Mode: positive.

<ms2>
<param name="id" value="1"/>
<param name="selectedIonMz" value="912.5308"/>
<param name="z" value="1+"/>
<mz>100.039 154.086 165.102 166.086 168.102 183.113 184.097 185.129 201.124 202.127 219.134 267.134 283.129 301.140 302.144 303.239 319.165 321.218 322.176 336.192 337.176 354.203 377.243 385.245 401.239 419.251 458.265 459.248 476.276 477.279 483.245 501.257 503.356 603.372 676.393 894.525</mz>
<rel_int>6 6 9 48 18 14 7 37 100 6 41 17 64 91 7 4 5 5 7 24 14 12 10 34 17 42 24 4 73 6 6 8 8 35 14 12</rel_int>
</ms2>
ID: Losses from the precursor: H2O to 894.525. Fragments with one fitting formula: 165.102 C9H13N2O+, 154.086 C8H12NO2+, 100.039 C4H6NO2+. tR 219 s.

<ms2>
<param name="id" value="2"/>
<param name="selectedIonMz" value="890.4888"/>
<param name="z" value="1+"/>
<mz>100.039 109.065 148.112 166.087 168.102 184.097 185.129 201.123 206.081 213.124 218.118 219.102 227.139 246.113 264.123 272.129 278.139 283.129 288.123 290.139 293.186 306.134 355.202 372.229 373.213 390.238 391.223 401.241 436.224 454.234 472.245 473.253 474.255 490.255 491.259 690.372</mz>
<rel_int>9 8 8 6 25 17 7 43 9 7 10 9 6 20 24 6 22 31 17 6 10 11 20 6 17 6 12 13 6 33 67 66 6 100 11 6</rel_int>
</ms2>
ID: Fragments with one fitting formula: 148.112 C10H14N+, 109.065 C7H9O+, 100.039 C4H6NO2+. tR 220 s.

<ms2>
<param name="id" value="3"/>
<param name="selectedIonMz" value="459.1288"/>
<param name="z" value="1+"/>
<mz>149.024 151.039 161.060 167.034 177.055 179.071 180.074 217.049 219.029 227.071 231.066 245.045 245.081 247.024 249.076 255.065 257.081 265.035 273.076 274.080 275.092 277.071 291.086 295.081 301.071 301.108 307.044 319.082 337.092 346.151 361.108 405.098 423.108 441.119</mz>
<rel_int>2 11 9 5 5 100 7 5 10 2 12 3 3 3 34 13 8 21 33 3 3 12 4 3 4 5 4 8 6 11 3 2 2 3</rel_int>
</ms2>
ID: Ion formula probably C23H23O10+. Confidence 0.51. tR 226 s.
Assigned peaks: 337.092 C16H17O8+; 319.082 C16H15O7+; 307.044 C14H11O8+; 301.108 C17H17O5+; 301.071 C16H13O6+; 277.071 C14H13O6+; 273.076 C15H13O5+; 265.035 C12H9O7+; 257.081 C15H13O4+; 255.065 C15H11O4+; 249.076 C13H13O5+; 231.066 C13H11O4+; 219.029 C11H7O5+; 217.049 C12H9O4+; 179.071 C10H11O3+; 177.055 C10H9O3+; 167.034 C8H7O4+; 161.060 C10H9O2+; 151.039 C8H7O3+

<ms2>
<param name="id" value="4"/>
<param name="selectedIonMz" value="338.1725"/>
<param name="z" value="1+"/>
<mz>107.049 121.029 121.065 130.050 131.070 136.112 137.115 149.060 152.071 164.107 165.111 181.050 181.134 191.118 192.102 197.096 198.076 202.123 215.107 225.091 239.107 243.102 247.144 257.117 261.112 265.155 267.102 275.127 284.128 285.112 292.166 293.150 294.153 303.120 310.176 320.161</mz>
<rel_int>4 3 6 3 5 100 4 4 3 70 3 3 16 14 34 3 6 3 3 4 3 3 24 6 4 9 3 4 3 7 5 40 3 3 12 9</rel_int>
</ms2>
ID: Tentative formulas, best first: C16H24N3O5+ (97% of fragment height). The first would be C16H23N3O5 as [M+H]+. Under C16H24N3O5+: peaks explained: 320.161 C16H22N3O4+, 310.176 C15H24N3O4+, 293.150 C15H21N2O4+, 292.166 C15H22N3O3+, 265.155 C14H21N2O3+, 247.144 C14H19N2O2+, 198.076 C9H12NO4+, 192.102 C11H14NO2+, 191.118 C11H15N2O+, 181.134 C10H17N2O+, 164.107 C10H14NO+, 149.060 C9H9O2+, 136.112 C9H14N+, 131.070 C6H11O3+, 121.065 C8H9O+. tR 222 s.

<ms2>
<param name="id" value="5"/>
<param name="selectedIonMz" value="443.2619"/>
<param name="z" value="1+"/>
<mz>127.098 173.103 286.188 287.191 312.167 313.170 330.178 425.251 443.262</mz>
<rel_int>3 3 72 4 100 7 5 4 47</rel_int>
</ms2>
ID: No confident match or formula. tR 229 s.

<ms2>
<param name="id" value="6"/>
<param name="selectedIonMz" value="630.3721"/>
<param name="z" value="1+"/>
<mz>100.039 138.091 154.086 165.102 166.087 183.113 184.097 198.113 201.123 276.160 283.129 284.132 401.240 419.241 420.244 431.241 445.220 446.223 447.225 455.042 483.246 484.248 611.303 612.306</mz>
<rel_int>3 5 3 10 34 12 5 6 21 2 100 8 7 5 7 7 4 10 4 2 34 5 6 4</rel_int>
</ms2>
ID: Fragments with one fitting formula: 165.102 C9H13N2O+, 138.091 C8H12NO+. tR 219 s.

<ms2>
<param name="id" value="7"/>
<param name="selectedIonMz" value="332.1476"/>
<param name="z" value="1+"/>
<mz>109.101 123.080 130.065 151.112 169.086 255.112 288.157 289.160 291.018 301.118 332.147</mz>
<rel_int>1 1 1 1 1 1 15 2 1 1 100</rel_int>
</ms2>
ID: Likely formula C16H23NO5 ([M+Na]+, ion C16H23NNaO5+). Another ion of the same compound would help confirm this. Confidence 0.85. tR 218 s.
Assigned peaks: 332.147 C16H23NNaO5+ precursor; 288.157 C15H23NNaO3+; 169.086 C9H13O3+; 151.112 C10H15O+; 109.101 C8H13+

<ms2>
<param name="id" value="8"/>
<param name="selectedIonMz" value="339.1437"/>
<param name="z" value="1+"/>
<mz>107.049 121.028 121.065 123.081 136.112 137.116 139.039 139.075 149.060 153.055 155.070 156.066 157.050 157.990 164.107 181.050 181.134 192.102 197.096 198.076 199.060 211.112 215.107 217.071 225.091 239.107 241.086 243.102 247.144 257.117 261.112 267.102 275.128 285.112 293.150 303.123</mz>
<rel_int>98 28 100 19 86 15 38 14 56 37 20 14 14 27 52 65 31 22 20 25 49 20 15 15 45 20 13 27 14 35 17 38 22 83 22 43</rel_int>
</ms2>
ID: Ion formula probably C17H23O7+. Confidence 0.59. tR 224 s.
Assigned peaks: 303.123 C17H19O5+; 285.112 C17H17O4+; 275.128 C16H19O4+; 267.102 C17H15O3+; 261.112 C15H17O4+; 257.117 C16H17O3+; 243.102 C15H15O3+; 241.086 C15H13O3+; 239.107 C16H15O2+; 225.091 C15H13O2+; 217.071 C9H13O6+; 215.107 C14H15O2+; 211.112 C15H15O+; 199.060 C9H11O5+; 197.096 C14H13O+; 181.050 C9H9O4+; 157.050 C7H9O4+; 155.070 C8H11O3+; 153.055 C8H9O3+; 149.060 C9H9O2+; 139.075 C8H11O2+; 139.039 C7H7O3+; 123.081 C8H11O+; 121.065 C8H9O+; 121.028 C7H5O2+; 107.049 C7H7O+

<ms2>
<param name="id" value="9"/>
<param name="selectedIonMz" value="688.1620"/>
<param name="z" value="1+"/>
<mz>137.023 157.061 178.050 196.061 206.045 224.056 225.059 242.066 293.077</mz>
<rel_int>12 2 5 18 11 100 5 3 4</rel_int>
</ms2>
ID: [M+H]+ of C30H29N3O16, probably apo-Enterobactin, O=C(NC(COC(=O)C(COC(=O)C(CO)NC(=O)c1cccc(O)c1O)NC(=O)c1cccc(O)c1O)C(=O)O)c1cccc(O)c1O. Class: Peptidomimetics. Confidence 0.72. tR 225 s.
Assigned peaks: 224.056 C10H10NO5+; 206.045 C10H8NO4+; 196.061 C9H10NO4+ (piece *C(CO)NC(=O)c1cccc(O)c1O); 178.050 C9H8NO3+; 137.023 C7H5O3+ (piece *C(=O)c1cccc(O)c1O)
Chance of each structure for C30H29N3O16 [M+H]+: apo-Enterobactin, O=C(NC(COC(=O)C(COC(=O)C(CO)NC(=O)c1cccc(O)c1O)NC(=O)c1cccc(O)c1O)C(=O)O)c1cccc(O)c1O (72%); O=C(NC(CO)C(=O)N(C(=O)c1cccc(O)c1O)C(CO)C(=O)N(C(=O)c1cccc(O)c1O)C(CO)C(=O)O)c1cccc(O)c1O (6%); O=C(NC(CO)C(=O)OCC(NC(=O)c1cccc(O)c1O)C(=O)OC(=O)C(CO)NC(=O)c1cccc(O)c1O)c1cccc(O)c1O (5%); something else (17%)

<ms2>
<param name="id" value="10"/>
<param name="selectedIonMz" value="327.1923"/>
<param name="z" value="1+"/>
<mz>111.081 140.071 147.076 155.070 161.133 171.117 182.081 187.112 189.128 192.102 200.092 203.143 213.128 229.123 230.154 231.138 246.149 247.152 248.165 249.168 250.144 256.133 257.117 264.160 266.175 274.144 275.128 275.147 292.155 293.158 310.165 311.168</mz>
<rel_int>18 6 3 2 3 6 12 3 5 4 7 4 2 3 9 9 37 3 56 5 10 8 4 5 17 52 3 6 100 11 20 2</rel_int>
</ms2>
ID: Ion formula probably C16H27N2O5+. Confidence 0.76. tR 218 s.
Assigned peaks: 310.165 C16H24NO5+; 292.155 C16H22NO4+; 274.144 C16H20NO3+; 266.175 C15H24NO3+; 264.160 C15H22NO3+; 256.133 C16H18NO2+; 250.144 C14H20NO3+; 248.165 C15H22NO2+; 246.149 C15H20NO2+; 231.138 C15H19O2+; 230.154 C15H20NO+; 200.092 C9H14NO4+; 189.128 C13H17O+; 182.081 C9H12NO3+; 171.117 C13H15+; 140.071 C7H10NO2+; 111.081 C7H11O+

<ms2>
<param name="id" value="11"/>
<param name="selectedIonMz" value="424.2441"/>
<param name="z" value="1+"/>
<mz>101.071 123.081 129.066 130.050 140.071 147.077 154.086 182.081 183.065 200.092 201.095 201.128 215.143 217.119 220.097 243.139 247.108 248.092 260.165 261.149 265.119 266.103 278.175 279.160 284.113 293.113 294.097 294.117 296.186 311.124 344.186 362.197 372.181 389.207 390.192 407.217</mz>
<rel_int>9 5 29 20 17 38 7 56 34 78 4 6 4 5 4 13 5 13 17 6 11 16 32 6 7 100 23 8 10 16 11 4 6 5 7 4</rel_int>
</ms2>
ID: Ion formula probably C21H34N3O6+. Confidence 0.86. tR 230 s.
Assigned peaks: 407.217 C21H31N2O6+; 389.207 C21H29N2O5+; 362.197 C20H28NO5+; 344.186 C20H26NO4+; 311.124 C14H19N2O6+; 296.186 C16H26NO4+; 294.097 C14H16NO6+; 293.113 C14H17N2O5+; 284.113 C13H18NO6+; 279.160 C16H23O4+; 278.175 C16H24NO3+; 266.103 C13H16NO5+; 265.119 C13H17N2O4+; 261.149 C16H21O3+; 260.165 C16H22NO2+; 248.092 C13H14NO4+; 247.108 C13H15N2O3+; 243.139 C16H19O2+; 220.097 C12H14NO3+; 217.119 C9H17N2O4+; 215.143 C15H19O+; 201.128 C14H17O+; 200.092 C9H14NO4+; 183.065 C9H11O4+; 182.081 C9H12NO3+; 154.086 C8H12NO2+; 147.077 C5H11N2O3+; 140.071 C7H10NO2+; 130.050 C5H8NO3+; 129.066 C5H9N2O2+; 123.081 C8H11O+; 101.071 C4H9N2O+

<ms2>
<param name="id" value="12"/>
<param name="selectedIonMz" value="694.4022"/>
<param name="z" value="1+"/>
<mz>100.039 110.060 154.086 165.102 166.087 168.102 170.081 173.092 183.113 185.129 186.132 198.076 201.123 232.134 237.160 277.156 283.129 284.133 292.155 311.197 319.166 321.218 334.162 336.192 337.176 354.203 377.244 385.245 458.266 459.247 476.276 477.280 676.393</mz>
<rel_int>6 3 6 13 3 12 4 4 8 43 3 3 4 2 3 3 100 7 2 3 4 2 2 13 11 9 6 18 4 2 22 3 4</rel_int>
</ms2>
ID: Ion formula probably C34H56N5O10+. Confidence 0.59. tR 226 s.
Assigned peaks: 676.393 C34H54N5O9+; 476.276 C25H38N3O6+; 458.266 C25H36N3O5+; 377.244 C21H33N2O4+; 354.203 C17H28N3O5+; 337.176 C17H25N2O5+; 336.192 C17H26N3O4+; 319.166 C17H23N2O4+; 283.129 C13H19N2O5+; 185.129 C9H17N2O2+; 183.113 C9H15N2O2+; 173.092 C7H13N2O3+; 170.081 C8H12NO3+; 168.102 C9H14NO2+; 165.102 C9H13N2O+; 154.086 C8H12NO2+; 100.039 C4H6NO2+

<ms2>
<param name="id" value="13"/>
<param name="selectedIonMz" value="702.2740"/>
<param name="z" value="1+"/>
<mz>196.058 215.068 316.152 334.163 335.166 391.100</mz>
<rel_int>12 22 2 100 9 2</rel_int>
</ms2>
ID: Tentative formulas, best first: C33H45NNaO14+ (100% of fragment height). tR 227 s.

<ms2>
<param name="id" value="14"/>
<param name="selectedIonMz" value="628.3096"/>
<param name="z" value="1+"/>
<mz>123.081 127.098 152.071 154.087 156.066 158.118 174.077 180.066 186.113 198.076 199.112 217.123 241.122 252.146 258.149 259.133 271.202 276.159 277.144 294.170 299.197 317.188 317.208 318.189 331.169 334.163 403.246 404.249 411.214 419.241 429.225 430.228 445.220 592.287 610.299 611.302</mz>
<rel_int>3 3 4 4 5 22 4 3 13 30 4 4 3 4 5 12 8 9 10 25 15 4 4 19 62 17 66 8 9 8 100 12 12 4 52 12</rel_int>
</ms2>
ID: Tentative formulas, best first: C32H47NNaO10+ (96% of fragment height). Losses from the precursor: H2O to 610.299. Fragments with one fitting formula: 158.118 C8H16NO2+, 156.066 C7H10NO3+. tR 227 s.

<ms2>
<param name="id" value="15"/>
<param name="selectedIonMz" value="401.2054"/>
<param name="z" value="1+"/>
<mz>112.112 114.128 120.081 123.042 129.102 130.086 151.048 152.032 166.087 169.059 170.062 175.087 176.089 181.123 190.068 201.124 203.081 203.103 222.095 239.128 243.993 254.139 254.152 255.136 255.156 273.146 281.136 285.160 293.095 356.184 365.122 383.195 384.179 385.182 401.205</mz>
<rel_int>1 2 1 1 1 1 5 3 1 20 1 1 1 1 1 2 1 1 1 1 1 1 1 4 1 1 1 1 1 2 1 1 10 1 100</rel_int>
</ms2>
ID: Likely formula C20H30N2O5 ([M+Na]+, ion C20H30N2NaO5+). Confidence 0.89. tR 229 s.
Assigned peaks: 401.205 C20H30N2NaO5+ precursor; 384.179 C20H27NNaO5+; 356.184 C19H27NNaO4+; 285.160 C17H21N2O2+; 281.136 C13H22NaO5+; 273.146 C15H22NaO3+; 255.136 C15H20NaO2+; 254.152 C15H21NNaO+; 201.124 C9H17N2O3+; 190.068 C5H13NNaO5+; 169.059 C5H10N2NaO3+; 166.087 C9H12NO2+; 152.032 C5H7NNaO3+; 151.048 C5H8N2NaO2+; 129.102 C6H13N2O+; 123.042 C5H8NaO2+; 120.081 C8H10N+; 114.128 C7H16N+; 112.112 C7H14N+

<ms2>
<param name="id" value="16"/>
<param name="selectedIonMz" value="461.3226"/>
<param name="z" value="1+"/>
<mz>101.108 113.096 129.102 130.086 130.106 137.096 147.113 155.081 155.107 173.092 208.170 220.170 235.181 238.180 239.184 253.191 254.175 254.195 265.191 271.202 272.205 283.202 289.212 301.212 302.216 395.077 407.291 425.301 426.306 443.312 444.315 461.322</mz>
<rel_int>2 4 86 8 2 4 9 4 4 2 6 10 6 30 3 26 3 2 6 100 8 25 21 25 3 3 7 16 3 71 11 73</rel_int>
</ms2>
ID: Tentative formulas, best first: C23H45N2O7+ (90% of fragment height); C24H41N6O3+ (93% of fragment height). The first would be C23H44N2O7 as [M+H]+. Under C23H45N2O7+: fragment formulas: 443.312 C23H43N2O6+, 425.301 C23H41N2O5+, 407.291 C23H39N2O4+, 301.212 C15H29N2O4+, 289.212 C14H29N2O4+, 283.202 C15H27N2O3+, 271.202 C14H27N2O3+, 253.191 C14H25N2O2+, 238.180 C14H24NO2+, 235.181 C14H23N2O+, 220.170 C14H22NO+, 208.170 C13H22NO+, 155.107 C9H15O2+, 147.113 C6H15N2O2+, 137.096 C9H13O+, 130.086 C6H12NO2+, 129.102 C6H13N2O+. Losses from the precursor: H2O to 443.312, 2 H2O to 425.301. tR 230 s.

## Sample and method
Organism or sample type: Streptomyces sp.
Instrument: Q Exactive
Study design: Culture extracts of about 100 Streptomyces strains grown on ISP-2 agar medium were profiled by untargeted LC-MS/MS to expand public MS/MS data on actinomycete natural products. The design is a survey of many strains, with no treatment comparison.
Sample metadata: method: C18 reversed phase, positive mode DDA, Q Exactive; time: 14 days; material: culture extract; extract: methanol; medium: ISP-2 agar
Dataset: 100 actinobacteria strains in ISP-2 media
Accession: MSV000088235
